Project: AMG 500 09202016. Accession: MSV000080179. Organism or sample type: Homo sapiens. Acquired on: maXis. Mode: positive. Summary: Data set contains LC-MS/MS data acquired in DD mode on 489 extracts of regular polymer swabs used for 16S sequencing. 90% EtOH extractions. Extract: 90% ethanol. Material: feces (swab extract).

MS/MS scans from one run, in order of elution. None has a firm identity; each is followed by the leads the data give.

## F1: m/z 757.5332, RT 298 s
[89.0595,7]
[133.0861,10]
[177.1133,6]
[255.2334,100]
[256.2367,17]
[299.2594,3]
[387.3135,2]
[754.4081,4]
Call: [M+H]+ of C38H76O14; probably CCCCCCCCCCCCCC(=O)OCCOCCOCCOCCOCCOCCOCCOCCOCCOCCOCCOCCO or a near isomer. (p = 0.73).
Possible structures for C38H76O14 [M+H]+ (probability): 73% CCCCCCCCCCCCCC(=O)OCCOCCOCCOCCOCCOCCOCCOCCOCCOCCOCCOCCO; 27% none of these
Assigned peaks: m/z 89.0595 C4H9O2+; m/z 133.0861 C6H13O3+; m/z 255.2334 C16H31O2+

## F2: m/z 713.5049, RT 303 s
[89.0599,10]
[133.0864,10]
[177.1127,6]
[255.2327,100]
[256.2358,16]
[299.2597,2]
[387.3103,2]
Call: [M+H]+ of C36H72O13; a weak lead is CCCCCCCCCCCCCC(=O)OCCOCCOCCOCCOCCOCCOCCOCCOCCOCCOCCO or something close to it. (p = 0.62).
Possible structures for C36H72O13 [M+H]+ (probability): 62% CCCCCCCCCCCCCC(=O)OCCOCCOCCOCCOCCOCCOCCOCCOCCOCCOCCO; 38% none of these
Assigned peaks: m/z 89.0599 C4H9O2+; m/z 133.0864 C6H13O3+; m/z 177.1127 C8H17O4+; m/z 255.2327 C16H31O2+

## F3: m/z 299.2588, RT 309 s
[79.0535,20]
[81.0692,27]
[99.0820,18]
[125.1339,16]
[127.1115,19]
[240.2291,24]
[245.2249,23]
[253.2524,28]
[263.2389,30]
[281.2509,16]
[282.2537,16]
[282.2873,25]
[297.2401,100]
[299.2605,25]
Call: The ion is C18H35O3+.

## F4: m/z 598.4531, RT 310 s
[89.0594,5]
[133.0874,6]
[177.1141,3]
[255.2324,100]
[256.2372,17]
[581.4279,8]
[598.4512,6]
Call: [M+NH4]+ of C30H60O10; probably CCCCCCCCCCCCCC(=O)OCCOCCOCCOCCOCCOCCOCCOCCO or a near isomer. Likely class: Fatty Acyls. (p = 0.74).
Possible structures for C30H60O10 [M+NH4]+ (probability): 74% CCCCCCCCCCCCCC(=O)OCCOCCOCCOCCOCCOCCOCCOCCO; 26% none of these
Assigned peaks: m/z 89.0594 C4H9O2+; m/z 255.2324 C16H31O2+; m/z 581.4279 C30H61O10+ (NH3 lost); m/z 598.4512 C30H64NO10+ precursor

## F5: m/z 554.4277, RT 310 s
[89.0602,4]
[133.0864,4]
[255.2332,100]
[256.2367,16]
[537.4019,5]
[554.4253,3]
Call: [M+NH4]+ of C28H56O9; probably CCCCCCCCCCCCCC(=O)OCCOCCOCCOCCOCCOCCOCCO or a near isomer. Likely class: Fatty Acyls. (p = 0.74).
Possible structures for C28H56O9 [M+NH4]+ (probability): 74% CCCCCCCCCCCCCC(=O)OCCOCCOCCOCCOCCOCCOCCO; 26% none of these
Assigned peaks: m/z 133.0864 C6H13O3+; m/z 255.2332 C16H31O2+; m/z 537.4019 C28H57O9+ (NH3 lost); m/z 554.4253 C28H60NO9+ precursor

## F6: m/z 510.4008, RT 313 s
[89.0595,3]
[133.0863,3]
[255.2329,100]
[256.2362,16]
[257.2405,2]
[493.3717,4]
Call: [M+NH4]+ of C26H52O8; a weak lead is CCCCCCCCCCCCCC(=O)OCCOCCOCCOCCOCCOCCO or something close to it. (p = 0.60).
Possible structures for C26H52O8 [M+NH4]+ (probability): 60% CCCCCCCCCCCCCC(=O)OCCOCCOCCOCCOCCOCCO; 40% none of these
Assigned peaks: m/z 255.2329 C16H31O2+

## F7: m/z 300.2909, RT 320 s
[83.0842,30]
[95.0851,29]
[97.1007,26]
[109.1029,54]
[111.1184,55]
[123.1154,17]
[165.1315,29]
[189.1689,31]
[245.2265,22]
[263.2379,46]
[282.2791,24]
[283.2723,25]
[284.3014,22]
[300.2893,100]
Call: Tentative composition C18H38NO2+. Some main peaks are unassigned, so the spectrum may be mixed.

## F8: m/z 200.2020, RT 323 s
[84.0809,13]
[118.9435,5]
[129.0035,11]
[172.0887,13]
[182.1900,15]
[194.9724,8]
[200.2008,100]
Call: The ion is C12H26NO+. A better scan would help confirm this.

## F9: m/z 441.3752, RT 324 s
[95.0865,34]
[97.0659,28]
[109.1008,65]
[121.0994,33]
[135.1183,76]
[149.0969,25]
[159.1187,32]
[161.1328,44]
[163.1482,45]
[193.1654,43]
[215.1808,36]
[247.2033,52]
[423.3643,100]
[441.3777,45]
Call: The ion is C30H49O2+.

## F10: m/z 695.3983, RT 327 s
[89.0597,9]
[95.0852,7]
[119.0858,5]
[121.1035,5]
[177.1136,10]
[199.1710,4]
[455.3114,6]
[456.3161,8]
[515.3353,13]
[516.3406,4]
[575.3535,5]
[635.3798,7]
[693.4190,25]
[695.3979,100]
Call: Tentative composition C35H60NaO12+.

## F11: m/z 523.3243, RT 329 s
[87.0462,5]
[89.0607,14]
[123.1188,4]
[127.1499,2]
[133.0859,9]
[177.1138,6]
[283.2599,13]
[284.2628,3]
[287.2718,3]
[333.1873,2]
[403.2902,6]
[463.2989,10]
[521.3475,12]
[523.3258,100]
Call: Tentative composition C27H48NaO8+. A better scan would help confirm this.

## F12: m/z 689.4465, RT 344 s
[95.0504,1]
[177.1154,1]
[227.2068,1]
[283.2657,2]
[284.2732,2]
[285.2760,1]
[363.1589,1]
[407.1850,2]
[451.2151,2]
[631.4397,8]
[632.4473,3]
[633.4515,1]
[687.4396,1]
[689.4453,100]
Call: Ion C34H66NaO12+, likely [M+Na]+ of C34H66O12; structure open. A better scan would help confirm this. (p = 0.74).
Possible structures for C34H66O12 [M+Na]+ (probability): 21% CCCCCCCC(=O)OCCOCCOCCOCCOCCOCCOCCOCCOCCOC(=O)CCCCCCC; 12% CCCCC(CC)C(=O)OCCOCCOCCOCCOCCOCCOCCOCCOCCOC(=O)C(CC)CCCC; 11% CCCCCCCC(=O)OCCOCCOCCOCCOCCOCCOCCOCCOCCOC(=O)C(CC)CCCC; 56% none of these

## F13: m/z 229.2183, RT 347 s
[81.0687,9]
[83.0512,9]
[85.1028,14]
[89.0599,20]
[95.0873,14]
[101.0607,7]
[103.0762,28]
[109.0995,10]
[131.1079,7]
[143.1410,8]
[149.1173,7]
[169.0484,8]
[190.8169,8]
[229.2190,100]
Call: By mass alone: 103.0762 C5H11O2+, 89.0599 C4H9O2+. Possible markers: 89.0599 (polyethylene glycol unit). No formula scored well. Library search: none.

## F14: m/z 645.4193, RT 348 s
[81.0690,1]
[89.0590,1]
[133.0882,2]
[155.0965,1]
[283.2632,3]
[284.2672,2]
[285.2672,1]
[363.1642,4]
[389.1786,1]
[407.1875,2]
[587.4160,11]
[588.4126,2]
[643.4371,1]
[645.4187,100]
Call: [M+Na]+ of C32H62O11; probably CCCCCCCCCCCCCCCC(=O)OCCOCCOCCOCCOCCOCCOCCOCC(=O)O or a near isomer. (p = 0.71).
Possible structures for C32H62O11 [M+Na]+ (probability): 71% CCCCCCCCCCCCCCCC(=O)OCCOCCOCCOCCOCCOCCOCCOCC(=O)O; 29% none of these
Assigned peaks: m/z 81.0690 C6H9+; m/z 89.0590 C4H9O2+; m/z 283.2632 C18H35O2+; m/z 389.1786 C16H30NaO9+; m/z 407.1875 C16H32NaO10+; m/z 645.4187 C32H62NaO11+ precursor

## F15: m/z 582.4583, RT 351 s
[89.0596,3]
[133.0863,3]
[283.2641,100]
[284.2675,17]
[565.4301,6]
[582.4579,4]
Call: [M+NH4]+ of C30H60O9; probably CCCCCCCCCCCCCCCC(=O)OCCOCCOCCOCCOCCOCCOCCO or a near isomer. (p = 0.75).
Possible structures for C30H60O9 [M+NH4]+ (probability): 75% CCCCCCCCCCCCCCCC(=O)OCCOCCOCCOCCOCCOCCOCCO; 25% none of these
Assigned peaks: m/z 283.2641 C18H35O2+; m/z 565.4301 C30H61O9+ (NH3 lost); m/z 582.4579 C30H64NO9+ precursor

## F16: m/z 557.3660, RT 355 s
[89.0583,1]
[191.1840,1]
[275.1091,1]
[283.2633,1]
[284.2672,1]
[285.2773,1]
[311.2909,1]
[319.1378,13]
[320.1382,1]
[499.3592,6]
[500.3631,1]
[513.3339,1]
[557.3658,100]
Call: [M+Na]+ of C28H54O9; probably CCCCCCCCCCCCCCCC(=O)OCCOCCOCCOCCOCCOCC(=O)O or a near isomer. Likely class: Carboxylic acids and derivatives. (p = 0.73).
Possible structures for C28H54O9 [M+Na]+ (probability): 73% CCCCCCCCCCCCCCCC(=O)OCCOCCOCCOCCOCCOCC(=O)O; 27% none of these
Assigned peaks: m/z 275.1091 C10H20NaO7+; m/z 283.2633 C18H35O2+; m/z 499.3592 C26H52NaO7+ (C2H2O2 lost); m/z 557.3658 C28H54NaO9+ precursor

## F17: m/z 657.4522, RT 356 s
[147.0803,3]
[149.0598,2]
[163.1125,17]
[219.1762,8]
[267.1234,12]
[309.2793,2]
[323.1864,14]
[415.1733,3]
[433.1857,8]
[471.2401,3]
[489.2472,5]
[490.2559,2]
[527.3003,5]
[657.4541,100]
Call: Tentative composition C34H66NaO10+. Another ion of the same compound would help confirm this. (p = 0.65).
Assigned peaks: m/z 147.0803 C10H11O+; m/z 149.0598 C9H9O2+; m/z 163.1125 C11H15O+; m/z 267.1234 C14H19O5+; m/z 309.2793 C20H37O2+; m/z 323.1864 C18H27O5+; m/z 657.4541 C34H66NaO10+ precursor

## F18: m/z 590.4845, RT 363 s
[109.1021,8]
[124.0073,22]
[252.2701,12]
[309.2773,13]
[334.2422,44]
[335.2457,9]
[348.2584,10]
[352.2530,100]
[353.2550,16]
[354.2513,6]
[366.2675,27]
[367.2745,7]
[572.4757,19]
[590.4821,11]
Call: Ion C33H68NO5S+, likely [M+H]+ of C33H67NO5S; structure open. Likely class: Fatty Acyls. (p = 0.97).
Possible structures for C33H67NO5S [M+H]+ (probability): 18% 2-(hexadecanoylamino)-3-hydroxyheptadecane-1-sulfonic acid, CCCCCCCCCCCCCCCC(=O)NC(CS(=O)(=O)O)C(O)CCCCCCCCCCCCCC; 82% none of these
Assigned peaks: m/z 109.1021 C8H13+; m/z 124.0073 C2H6NO3S+; m/z 252.2701 C17H34N+; m/z 309.2773 C20H37O2+; m/z 334.2422 C17H36NO3S+; m/z 348.2584 C18H38NO3S+; m/z 352.2530 C17H38NO4S+; m/z 366.2675 C18H40NO4S+; m/z 590.4821 C33H68NO5S+ precursor

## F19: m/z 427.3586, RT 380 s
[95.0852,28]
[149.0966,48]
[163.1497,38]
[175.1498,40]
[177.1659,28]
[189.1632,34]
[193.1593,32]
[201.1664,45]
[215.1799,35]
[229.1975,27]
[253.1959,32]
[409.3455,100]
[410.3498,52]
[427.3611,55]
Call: By mass alone: 149.0966 C10H13O+, 95.0852 C7H11+. No formula scored well. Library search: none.

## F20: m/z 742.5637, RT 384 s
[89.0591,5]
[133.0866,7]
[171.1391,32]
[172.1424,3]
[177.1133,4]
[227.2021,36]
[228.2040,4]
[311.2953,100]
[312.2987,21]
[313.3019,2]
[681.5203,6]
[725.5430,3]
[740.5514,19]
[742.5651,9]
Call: Tentative composition C38H80NO12+.

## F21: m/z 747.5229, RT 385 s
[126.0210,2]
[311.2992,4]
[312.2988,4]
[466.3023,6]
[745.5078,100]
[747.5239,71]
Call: Tentative composition C38H76NaO12+. A better scan would help confirm this.

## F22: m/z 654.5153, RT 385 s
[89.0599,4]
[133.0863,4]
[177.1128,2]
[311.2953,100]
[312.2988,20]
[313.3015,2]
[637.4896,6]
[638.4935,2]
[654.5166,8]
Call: [M+NH4]+ of C34H68O10; probably CCCCCCCCCCCCCCCCCC(=O)OCCOCCOCCOCCOCCOCCOCCOCCO or a near isomer. Likely class: Fatty Acyls. (p = 0.74).
Possible structures for C34H68O10 [M+NH4]+ (probability): 74% CCCCCCCCCCCCCCCCCC(=O)OCCOCCOCCOCCOCCOCCOCCOCCO; 26% none of these
Assigned peaks: m/z 311.2953 C20H39O2+; m/z 637.4896 C34H69O10+ (NH3 lost); m/z 654.5166 C34H72NO10+ precursor

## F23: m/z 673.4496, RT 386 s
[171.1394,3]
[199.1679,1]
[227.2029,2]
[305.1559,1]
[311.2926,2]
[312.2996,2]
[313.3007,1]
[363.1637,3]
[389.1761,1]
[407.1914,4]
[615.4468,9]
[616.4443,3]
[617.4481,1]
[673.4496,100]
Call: [M+Na]+ of C34H66O11; a weak lead is CCCCCCCCCCCCCCCCCC(=O)OCCOCCOCCOCCOCCOCCOCCOCC(=O)O or something close to it. Likely class: Carboxylic acids and derivatives. A better scan would help confirm this. (p = 0.54).
Possible structures for C34H66O11 [M+Na]+ (probability): 54% CCCCCCCCCCCCCCCCCC(=O)OCCOCCOCCOCCOCCOCCOCCOCC(=O)O; 46% none of these
Assigned peaks: m/z 305.1559 C12H26NaO7+; m/z 407.1914 C18H31O10+; m/z 673.4496 C34H66NaO11+ precursor

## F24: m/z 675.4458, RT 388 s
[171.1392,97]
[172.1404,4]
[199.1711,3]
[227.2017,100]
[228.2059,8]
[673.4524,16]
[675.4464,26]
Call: The ion is C34H68KO10+. Another ion of the same compound would help confirm this.

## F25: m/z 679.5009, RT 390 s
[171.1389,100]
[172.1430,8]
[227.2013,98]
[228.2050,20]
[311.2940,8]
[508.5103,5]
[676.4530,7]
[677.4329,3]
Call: [M+H]+ of C36H70O11; probably CCCCCCCCCCCC(=O)OCCOCCOCCOCCOCCOCCOCCOCCOC(=O)CCCCCCC or a near isomer. (p = 0.74).
Possible structures for C36H70O11 [M+H]+ (probability): 74% CCCCCCCCCCCC(=O)OCCOCCOCCOCCOCCOCCOCCOCCOC(=O)CCCCCCC; 26% none of these
Assigned peaks: m/z 171.1389 C10H19O2+; m/z 227.2013 C14H27O2+; m/z 311.2940 C20H39O2+

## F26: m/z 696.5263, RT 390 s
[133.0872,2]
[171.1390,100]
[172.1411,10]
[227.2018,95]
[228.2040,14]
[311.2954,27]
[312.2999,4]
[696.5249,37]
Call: [M+NH4]+ of C36H70O11; probably CCCCCCCCCCCC(=O)OCCOCCOCCOCCOCCOCCOCCOCCOC(=O)CCCCCCC or a near isomer. Likely class: Fatty Acyls. (p = 0.72).
Possible structures for C36H70O11 [M+NH4]+ (probability): 72% CCCCCCCCCCCC(=O)OCCOCCOCCOCCOCCOCCOCCOCCOC(=O)CCCCCCC; 6% CCCCCCCCCCCC(=O)OCCOCCOCCOCCOCCOCCOCCOCCOC(=O)C(CC)CCCC; 22% none of these
Assigned peaks: m/z 171.1390 C10H19O2+; m/z 227.2018 C14H27O2+; m/z 311.2954 C20H39O2+; m/z 696.5249 C36H74NO11+ precursor

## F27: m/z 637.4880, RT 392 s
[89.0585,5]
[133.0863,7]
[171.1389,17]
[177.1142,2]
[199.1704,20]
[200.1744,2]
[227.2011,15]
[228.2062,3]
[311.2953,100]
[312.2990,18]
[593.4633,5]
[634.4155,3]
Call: [M+H]+ of C34H68O10; a weak lead is CCCCCCCCCCCCCCCCCC(=O)OCCOCCOCCOCCOCCOCCOCCOCCO or something close to it. Likely class: Fatty Acyls. (p = 0.60).
Possible structures for C34H68O10 [M+H]+ (probability): 60% CCCCCCCCCCCCCCCCCC(=O)OCCOCCOCCOCCOCCOCCOCCOCCO; 40% none of these
Assigned peaks: m/z 171.1389 C10H19O2+; m/z 199.1704 C12H23O2+; m/z 227.2011 C14H27O2+; m/z 311.2953 C20H39O2+; m/z 593.4633 C32H65O9+ (C2H4O lost)

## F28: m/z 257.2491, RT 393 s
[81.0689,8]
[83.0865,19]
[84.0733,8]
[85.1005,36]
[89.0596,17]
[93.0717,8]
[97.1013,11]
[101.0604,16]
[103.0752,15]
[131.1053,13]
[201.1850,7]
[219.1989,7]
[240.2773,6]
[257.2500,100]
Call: By mass alone: 101.0604 C5H9O2+, 97.1013 C7H13+, 89.0596 C4H9O2+. Possible markers: 89.0596 (polyethylene glycol unit). No formula scored well. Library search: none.

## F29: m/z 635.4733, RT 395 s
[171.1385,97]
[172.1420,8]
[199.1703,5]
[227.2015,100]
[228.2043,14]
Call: [M+H]+ of C34H66O10; a weak lead is CCCCCCCCCCCC(=O)OCCOCCOCCOCCOCCOCCOCCOC(=O)CCCCCCC or something close to it. (p = 0.69).
Possible structures for C34H66O10 [M+H]+ (probability): 69% CCCCCCCCCCCC(=O)OCCOCCOCCOCCOCCOCCOCCOC(=O)CCCCCCC; 31% none of these
Assigned peaks: m/z 171.1385 C10H19O2+; m/z 199.1703 C12H23O2+; m/z 227.2015 C14H27O2+
